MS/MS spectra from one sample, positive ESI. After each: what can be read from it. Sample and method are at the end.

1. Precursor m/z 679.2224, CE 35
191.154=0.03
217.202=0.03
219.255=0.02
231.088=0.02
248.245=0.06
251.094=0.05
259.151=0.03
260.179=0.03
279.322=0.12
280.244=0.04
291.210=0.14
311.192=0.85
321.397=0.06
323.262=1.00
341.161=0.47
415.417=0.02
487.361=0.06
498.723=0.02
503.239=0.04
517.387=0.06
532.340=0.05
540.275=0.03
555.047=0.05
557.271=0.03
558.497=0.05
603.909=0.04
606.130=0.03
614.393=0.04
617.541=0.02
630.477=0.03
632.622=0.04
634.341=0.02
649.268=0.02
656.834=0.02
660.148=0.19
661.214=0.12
Best ion formula, uncertain: C30H40NaO16+. This scan alone may not settle the call. Much of the strong signal is not assigned to this ion. Observed at 39.5 min.

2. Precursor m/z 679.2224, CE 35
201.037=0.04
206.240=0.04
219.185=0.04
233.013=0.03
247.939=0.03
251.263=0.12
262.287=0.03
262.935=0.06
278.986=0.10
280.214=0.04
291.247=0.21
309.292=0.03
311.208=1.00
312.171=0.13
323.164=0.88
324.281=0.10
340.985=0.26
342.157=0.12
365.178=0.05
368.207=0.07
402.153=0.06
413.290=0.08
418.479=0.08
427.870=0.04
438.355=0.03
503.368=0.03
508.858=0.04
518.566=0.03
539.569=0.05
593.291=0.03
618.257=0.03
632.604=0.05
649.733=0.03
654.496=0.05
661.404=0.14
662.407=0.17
Best ion formula, uncertain: C30H40NaO16+. This scan alone may not settle the call. Estimated probability 0.77. Observed at 39.5 min.
Fragment ions: 365.178 = C14H30NaO9+ | 323.164 = C21H23O3+ | 312.171 = C20H24O3+• | 311.208 = C14H31O7+

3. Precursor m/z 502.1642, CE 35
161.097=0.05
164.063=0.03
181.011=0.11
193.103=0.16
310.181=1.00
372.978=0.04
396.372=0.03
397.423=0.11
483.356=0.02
Ranked ion formulas (unconfirmed): C27H27F3NO3S+ (score 0.21, explains 72%). Observed at 39.7 min.

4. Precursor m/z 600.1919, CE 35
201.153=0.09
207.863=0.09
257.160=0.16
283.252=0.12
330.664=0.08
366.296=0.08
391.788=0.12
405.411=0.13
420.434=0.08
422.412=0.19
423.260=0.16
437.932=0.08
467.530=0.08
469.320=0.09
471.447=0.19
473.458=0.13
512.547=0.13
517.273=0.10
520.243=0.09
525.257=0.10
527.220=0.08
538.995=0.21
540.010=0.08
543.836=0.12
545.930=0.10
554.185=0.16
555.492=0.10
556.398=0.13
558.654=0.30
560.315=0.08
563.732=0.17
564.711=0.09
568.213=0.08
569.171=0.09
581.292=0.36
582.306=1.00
Best ion formula, uncertain: C26H34NO15+. Much of the strong signal is not assigned to this ion. Observed at 39.8 min.

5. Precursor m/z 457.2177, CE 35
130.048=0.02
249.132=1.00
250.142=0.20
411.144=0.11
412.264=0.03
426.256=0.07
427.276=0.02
Ranked ion formulas (unconfirmed): C21H33N2O9+ (score 0.31, explains 58%). Observed at 40.1 min.

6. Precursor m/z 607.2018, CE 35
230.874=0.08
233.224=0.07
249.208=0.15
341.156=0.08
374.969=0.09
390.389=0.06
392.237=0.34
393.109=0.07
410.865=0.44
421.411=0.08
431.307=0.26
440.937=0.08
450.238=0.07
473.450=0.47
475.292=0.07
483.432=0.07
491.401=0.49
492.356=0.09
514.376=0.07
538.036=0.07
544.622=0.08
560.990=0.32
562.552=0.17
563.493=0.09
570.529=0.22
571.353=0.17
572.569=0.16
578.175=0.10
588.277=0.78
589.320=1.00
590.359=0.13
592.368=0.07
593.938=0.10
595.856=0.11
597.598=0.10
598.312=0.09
Best ion formula, uncertain: C29H35O14+. Much of the strong signal is not assigned to this ion. Observed at 40.2 min.

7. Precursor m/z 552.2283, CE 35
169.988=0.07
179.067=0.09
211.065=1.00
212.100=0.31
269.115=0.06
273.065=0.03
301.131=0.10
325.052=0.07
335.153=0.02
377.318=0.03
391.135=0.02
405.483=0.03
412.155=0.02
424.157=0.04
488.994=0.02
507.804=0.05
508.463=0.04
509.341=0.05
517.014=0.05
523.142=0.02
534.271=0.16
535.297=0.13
Ranked ion formulas (unconfirmed): C20H40N3NaO11P+ (score 0.27, explains 60%). Observed at 41.1 min.

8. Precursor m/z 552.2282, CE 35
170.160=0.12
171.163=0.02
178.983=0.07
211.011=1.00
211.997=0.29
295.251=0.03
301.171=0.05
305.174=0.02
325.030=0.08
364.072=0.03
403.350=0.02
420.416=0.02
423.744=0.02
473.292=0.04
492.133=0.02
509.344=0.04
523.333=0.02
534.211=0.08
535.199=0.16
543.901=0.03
Ranked ion formulas (unconfirmed): C20H40N3NaO11P+ (score 0.47, explains 53%). Observed at 41.2 min.

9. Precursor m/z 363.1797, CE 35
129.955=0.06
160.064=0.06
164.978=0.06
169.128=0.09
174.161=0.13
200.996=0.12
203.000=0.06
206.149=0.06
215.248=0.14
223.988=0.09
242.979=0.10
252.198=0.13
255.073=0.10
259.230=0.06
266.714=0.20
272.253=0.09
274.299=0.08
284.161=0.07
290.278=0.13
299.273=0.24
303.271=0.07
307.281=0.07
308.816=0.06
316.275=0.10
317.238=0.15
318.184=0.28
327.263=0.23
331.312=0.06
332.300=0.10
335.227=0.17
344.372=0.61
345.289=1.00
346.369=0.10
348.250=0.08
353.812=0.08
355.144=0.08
Best ion formula, uncertain: C20H27O6+. Much of the strong signal is not assigned to this ion. Observed at 41.2 min.

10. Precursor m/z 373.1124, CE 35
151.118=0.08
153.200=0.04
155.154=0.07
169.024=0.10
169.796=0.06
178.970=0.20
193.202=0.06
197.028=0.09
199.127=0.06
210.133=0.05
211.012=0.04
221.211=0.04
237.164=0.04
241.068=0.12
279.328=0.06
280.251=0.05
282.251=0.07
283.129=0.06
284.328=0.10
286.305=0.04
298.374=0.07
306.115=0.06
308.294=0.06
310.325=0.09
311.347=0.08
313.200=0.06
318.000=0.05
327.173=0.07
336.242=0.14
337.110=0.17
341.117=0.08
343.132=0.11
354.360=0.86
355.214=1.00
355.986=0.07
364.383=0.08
Small ions: 169.024 C6H5N2O4+, 155.154 C9H19N2+. Observed at 41.5 min.

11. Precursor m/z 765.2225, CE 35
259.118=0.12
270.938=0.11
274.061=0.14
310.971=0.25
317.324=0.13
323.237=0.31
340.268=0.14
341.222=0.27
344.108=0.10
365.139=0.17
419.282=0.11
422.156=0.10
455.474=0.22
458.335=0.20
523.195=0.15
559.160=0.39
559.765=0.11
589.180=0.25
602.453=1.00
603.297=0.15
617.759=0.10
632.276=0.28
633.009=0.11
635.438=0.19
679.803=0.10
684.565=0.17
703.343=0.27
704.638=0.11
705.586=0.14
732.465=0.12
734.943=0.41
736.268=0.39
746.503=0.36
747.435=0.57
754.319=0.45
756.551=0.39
Best ion formula, uncertain: C33H42NaO19+. This scan alone may not settle the call. Much of the strong signal is not assigned to this ion. Observed at 41.5 min.

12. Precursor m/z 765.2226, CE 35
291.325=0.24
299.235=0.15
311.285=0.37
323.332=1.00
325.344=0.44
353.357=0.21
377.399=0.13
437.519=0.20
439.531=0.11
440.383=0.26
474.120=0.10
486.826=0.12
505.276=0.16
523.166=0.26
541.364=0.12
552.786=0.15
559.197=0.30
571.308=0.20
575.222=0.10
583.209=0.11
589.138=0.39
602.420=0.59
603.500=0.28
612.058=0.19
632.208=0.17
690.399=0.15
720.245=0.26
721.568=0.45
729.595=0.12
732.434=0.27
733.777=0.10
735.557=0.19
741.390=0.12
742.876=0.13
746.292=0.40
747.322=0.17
Best ion formula, uncertain: C33H42NaO19+. This scan alone may not settle the call. Much of the strong signal is not assigned to this ion. Observed at 41.6 min.

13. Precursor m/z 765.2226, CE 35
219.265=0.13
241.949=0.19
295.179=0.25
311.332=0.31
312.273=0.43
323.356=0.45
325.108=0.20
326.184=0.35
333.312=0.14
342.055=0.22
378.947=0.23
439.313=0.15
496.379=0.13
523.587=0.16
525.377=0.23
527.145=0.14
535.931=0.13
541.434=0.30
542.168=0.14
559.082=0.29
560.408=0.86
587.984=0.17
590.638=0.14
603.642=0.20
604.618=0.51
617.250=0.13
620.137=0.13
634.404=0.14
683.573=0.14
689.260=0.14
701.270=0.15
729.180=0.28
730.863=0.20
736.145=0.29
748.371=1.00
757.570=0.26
Best ion formula, uncertain: C33H42NaO19+. This scan alone may not settle the call. Much of the strong signal is not assigned to this ion. Observed at 41.6 min.

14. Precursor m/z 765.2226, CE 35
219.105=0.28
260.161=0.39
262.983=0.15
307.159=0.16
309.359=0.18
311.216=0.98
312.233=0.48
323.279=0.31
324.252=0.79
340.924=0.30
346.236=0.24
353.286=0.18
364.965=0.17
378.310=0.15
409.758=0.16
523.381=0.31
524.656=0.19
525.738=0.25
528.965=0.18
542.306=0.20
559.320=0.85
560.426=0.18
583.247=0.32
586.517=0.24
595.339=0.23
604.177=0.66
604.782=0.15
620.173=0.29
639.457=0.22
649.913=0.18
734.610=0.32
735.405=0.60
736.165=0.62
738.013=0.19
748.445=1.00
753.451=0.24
Best ion formula, uncertain: C33H42NaO19+. This scan alone may not settle the call. Much of the strong signal is not assigned to this ion. Observed at 41.6 min.

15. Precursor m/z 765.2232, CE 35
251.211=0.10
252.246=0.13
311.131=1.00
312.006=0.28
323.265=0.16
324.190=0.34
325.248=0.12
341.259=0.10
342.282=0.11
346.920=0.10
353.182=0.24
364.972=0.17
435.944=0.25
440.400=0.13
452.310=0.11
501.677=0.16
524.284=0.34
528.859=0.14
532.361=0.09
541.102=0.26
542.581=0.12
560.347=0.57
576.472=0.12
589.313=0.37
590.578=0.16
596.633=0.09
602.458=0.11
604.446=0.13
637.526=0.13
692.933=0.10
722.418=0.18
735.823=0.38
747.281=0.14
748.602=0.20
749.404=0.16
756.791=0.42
Best ion formula, uncertain: C33H42NaO19+. This scan alone may not settle the call. Much of the strong signal is not assigned to this ion. Observed at 41.6 min.

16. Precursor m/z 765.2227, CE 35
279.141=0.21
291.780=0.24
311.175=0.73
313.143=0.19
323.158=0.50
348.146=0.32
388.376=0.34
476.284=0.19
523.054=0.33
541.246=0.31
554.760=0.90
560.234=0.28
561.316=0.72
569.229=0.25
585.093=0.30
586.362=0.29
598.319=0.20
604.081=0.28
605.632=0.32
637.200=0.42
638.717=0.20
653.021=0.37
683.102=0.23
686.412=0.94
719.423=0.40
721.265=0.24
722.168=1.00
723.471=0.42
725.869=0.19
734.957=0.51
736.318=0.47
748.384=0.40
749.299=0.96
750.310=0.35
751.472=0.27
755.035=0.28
Best ion formula, uncertain: C33H42NaO19+. This scan alone may not settle the call. Much of the strong signal is not assigned to this ion. Observed at 41.8 min.

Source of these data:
Listed for the study as a whole: Petroselinum crispum, blank sample
Instrument: LTQ-FT (Thermo Fisher Scientific)
Sample: cultivar: Paramount; treatment: cultivation shelf grown, 34S labeled; tissue: root; organism: Petroselinum crispum
Project: LC-MS analysis of parsley
Accession: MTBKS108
